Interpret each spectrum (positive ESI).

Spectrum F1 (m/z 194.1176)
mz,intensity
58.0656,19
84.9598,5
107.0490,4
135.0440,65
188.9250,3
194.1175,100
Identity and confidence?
[M]+ of C11H16NO2; best candidate, uncertain: (4-carboxyphenyl)methyl-trimethylazanium, C[N+](C)(C)Cc1ccc(C(=O)O)cc1. Confidence 0.57. RT 93 s.
Possible structures for C11H16NO2 [M]+ (probability): 0.57 (4-carboxyphenyl)methyl-trimethylazanium, C[N+](C)(C)Cc1ccc(C(=O)O)cc1; 0.06 (3-carboxyphenyl)methyl-trimethylazanium, C[N+](C)(C)Cc1cccc(C(=O)O)c1; 0.37 other

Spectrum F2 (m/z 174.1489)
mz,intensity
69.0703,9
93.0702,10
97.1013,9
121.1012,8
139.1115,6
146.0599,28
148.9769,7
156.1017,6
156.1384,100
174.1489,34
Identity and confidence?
[M+H]+ of C9H19NO2; best candidate, uncertain: 9-aminononanoic acid, NCCCCCCCCC(=O)O. Confidence 0.66. RT 104 s.
Possible structures for C9H19NO2 [M+H]+ (probability): 0.66 9-aminononanoic acid, NCCCCCCCCC(=O)O; 0.34 other

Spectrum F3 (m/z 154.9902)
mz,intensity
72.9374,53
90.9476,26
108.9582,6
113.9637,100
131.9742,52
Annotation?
Reads as inorganic or metal-containing ion. Confidence 0.80. RT 110 s.

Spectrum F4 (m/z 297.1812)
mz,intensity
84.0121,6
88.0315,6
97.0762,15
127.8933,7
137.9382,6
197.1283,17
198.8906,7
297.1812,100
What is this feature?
Likely formula C15H24N2O4 ([M+H]+, ion C15H25N2O4+). This scan alone may not settle the call. Confidence 0.78. RT 113 s.
Possible structures for C15H24N2O4 [M+H]+ (probability): 0.10 C=CC(CN(C(=O)OC(C)(C)C)C(C)CC#N)C(=O)OC; 0.90 other

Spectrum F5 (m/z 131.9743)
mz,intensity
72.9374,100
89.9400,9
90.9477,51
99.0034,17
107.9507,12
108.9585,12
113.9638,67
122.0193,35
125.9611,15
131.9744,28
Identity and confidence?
Reads as inorganic or metal-containing ion. Confidence 0.80. RT 115 s.

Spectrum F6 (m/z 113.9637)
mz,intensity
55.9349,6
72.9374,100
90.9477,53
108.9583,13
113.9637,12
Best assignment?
Reads as iron adduct ion (FeC2H4NO+). Confidence 0.97. RT 117 s.

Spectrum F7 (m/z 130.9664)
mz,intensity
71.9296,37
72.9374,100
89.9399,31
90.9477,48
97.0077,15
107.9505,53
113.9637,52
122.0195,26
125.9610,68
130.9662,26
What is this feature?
Reads as inorganic or metal-containing ion. Confidence 0.80. RT 119 s.

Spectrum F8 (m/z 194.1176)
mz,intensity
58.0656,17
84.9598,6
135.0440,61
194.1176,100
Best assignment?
[M]+ of C11H16NO2; best candidate, uncertain: (4-carboxyphenyl)methyl-trimethylazanium, C[N+](C)(C)Cc1ccc(C(=O)O)cc1. Confidence 0.57. RT 123 s.
Possible structures for C11H16NO2 [M]+ (probability): 0.57 (4-carboxyphenyl)methyl-trimethylazanium, C[N+](C)(C)Cc1ccc(C(=O)O)cc1; 0.06 (3-carboxyphenyl)methyl-trimethylazanium, C[N+](C)(C)Cc1cccc(C(=O)O)c1; 0.37 other

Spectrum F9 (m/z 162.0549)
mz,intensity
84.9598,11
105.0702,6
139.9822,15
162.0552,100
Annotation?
Best ion formula, uncertain: C9H8NO2+. RT 127 s.

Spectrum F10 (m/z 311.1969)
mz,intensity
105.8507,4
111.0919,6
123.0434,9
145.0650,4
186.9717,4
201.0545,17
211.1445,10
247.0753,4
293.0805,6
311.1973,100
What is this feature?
Best ion formula, uncertain: C16H27N2O4+. Another ion of the same compound would help confirm this. RT 132 s.

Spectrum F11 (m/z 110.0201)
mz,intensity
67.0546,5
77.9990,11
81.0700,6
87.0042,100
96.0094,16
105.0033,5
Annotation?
Reads as magnesium adduct ion (MgC2H4N3O+). This scan alone may not settle the call. Confidence 0.90. RT 134 s.

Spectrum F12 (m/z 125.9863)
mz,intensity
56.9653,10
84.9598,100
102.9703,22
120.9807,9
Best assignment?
Reads as calcium adduct ion (CaC3H4NO2+). Confidence 0.65. RT 134 s.

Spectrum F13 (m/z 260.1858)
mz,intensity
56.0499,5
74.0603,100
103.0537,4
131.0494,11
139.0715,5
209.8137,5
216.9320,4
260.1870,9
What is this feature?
Best ion formula, uncertain: C13H26NO4+. Confidence 0.86. RT 143 s.

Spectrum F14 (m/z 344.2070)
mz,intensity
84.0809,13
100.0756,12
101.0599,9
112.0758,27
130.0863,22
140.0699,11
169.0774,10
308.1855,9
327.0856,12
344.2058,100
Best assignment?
Best ion formula, uncertain: C17H30NO6+. Confidence 0.68. RT 145 s.

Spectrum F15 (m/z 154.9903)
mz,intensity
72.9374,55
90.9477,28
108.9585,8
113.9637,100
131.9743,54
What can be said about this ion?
Reads as inorganic or metal-containing ion. Confidence 0.80. RT 146 s.

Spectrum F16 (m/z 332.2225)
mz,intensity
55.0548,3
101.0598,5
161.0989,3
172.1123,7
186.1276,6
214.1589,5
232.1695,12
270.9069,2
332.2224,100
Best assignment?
Best ion formula, uncertain: C20H30NO3+. This scan alone may not settle the call. Confidence 0.80. RT 146 s.

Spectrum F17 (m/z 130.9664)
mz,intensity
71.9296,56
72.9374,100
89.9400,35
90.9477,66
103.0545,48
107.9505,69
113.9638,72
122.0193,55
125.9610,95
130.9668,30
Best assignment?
Reads as iron adduct ion (FeC2H5NO2+). Confidence 0.97. RT 150 s.

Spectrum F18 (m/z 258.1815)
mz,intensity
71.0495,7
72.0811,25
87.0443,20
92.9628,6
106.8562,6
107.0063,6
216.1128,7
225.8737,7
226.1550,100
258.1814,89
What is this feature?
Best ion formula, uncertain: C12H24N3O3+. This scan alone may not settle the call. Confidence 0.69. RT 157 s.

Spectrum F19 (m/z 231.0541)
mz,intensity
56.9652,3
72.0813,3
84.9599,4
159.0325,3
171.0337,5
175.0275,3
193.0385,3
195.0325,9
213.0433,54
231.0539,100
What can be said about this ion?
Reads as metal adduct ion. This scan alone may not settle the call. Confidence 0.93. RT 159 s.

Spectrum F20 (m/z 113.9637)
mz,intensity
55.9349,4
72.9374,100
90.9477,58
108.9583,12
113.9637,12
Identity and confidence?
Reads as iron adduct ion (FeC2H4NO+). Confidence 0.97. RT 160 s.

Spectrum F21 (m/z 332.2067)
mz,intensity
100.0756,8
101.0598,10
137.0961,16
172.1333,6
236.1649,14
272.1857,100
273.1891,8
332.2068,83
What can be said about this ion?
Likely formula C16H29NO6 ([M+H]+, ion C16H30NO6+). Confidence 0.79. RT 160 s.

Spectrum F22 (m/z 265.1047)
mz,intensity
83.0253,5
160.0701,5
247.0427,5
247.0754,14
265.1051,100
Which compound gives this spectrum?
Ion formula C12H18NaO5+; adduct and structure open. Another ion of the same compound would help confirm this. RT 161 s.

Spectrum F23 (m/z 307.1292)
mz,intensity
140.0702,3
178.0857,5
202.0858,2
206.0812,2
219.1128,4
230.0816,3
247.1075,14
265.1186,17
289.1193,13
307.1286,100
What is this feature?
Likely formula C15H18N2O5 ([M+H]+, ion C15H19N2O5+). Confidence 0.89. RT 163 s.

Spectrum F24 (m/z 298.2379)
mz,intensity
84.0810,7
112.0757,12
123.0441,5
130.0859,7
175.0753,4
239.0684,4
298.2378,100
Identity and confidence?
Likely formula C17H31NO3 ([M+H]+, ion C17H32NO3+). Confidence 0.88. RT 163 s.
Possible structures for C17H31NO3 [M+H]+ (probability): 0.11 CCCCCCCCCCC(=O)N1CCCC(C(=O)O)C1 (in silico); 0.89 other

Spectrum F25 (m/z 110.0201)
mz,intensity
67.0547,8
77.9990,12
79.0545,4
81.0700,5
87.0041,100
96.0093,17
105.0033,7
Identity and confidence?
Reads as magnesium adduct ion (MgC2H4N3O+). This scan alone may not settle the call. Confidence 0.90. RT 165 s.

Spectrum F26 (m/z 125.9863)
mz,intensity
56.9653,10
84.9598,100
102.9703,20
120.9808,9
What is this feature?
Reads as calcium adduct ion (CaC3H4NO2+). Confidence 0.65. RT 166 s.

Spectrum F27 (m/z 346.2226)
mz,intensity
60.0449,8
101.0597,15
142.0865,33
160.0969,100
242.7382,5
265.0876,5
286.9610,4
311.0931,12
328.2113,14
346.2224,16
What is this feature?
Best ion formula, uncertain: C17H32NO6+. Another ion of the same compound would help confirm this. Confidence 0.75. RT 167 s.

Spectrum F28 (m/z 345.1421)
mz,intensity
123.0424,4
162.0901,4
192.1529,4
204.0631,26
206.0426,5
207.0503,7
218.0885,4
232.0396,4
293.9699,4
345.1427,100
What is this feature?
Best ion formula, uncertain: C16H22N2NaO5+. Confidence 0.72. RT 169 s.
Possible structures for C16H22N2O5 [M+Na]+ (probability): 0.10 CC(=O)NC(C(=O)NC(Cc1ccc(O)cc1)C(=O)O)C(C)C (in silico); 0.03 CCC(C)C(NC=O)C(=O)NC(Cc1ccc(O)cc1)C(=O)O (in silico); 0.87 other

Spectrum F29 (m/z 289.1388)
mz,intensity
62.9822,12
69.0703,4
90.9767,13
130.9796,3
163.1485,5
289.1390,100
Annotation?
By mass alone: 163.1485 C12H19+, 69.0703 C5H9+. RT 172 s.

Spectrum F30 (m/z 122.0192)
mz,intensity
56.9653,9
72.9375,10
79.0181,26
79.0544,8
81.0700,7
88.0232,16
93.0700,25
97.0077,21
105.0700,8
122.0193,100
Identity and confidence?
Unknown. RT 173 s.

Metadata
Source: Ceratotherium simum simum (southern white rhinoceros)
Instrument: Q Exactive
Setting: zoo
Material: feces
Extract: methanol-water (1:1)
Latitude and longitude as deposited: 32.88 N, 117.23 W
Method: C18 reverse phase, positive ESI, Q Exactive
Health: healthy
Sex: female
Data set: SD Zoo - Rhino fecal samples 2019
Tags: Rhino, fecal
